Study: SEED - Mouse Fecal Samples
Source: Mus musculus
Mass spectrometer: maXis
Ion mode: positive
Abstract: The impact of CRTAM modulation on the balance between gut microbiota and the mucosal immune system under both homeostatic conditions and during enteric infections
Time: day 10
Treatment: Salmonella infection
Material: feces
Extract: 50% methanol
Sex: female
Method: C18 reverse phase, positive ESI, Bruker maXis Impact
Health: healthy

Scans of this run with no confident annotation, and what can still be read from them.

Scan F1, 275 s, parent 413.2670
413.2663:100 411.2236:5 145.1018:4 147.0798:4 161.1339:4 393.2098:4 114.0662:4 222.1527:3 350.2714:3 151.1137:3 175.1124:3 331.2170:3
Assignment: Ion formula C24H38NaO4+; adduct and structure open. A better scan would help confirm this.

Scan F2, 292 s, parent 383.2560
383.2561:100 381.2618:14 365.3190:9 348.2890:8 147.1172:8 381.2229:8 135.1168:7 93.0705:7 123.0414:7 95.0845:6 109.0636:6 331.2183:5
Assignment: Best ion formula, uncertain: C23H36NaO3+.

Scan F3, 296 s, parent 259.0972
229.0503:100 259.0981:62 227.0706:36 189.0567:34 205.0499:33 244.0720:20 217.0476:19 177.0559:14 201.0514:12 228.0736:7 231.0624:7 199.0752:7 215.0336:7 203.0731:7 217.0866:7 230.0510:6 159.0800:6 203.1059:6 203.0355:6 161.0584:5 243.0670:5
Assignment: Neutral losses: CH4O to 227.0706. Best ion formula, uncertain: C15H15O4+. The call may need more than this one scan.
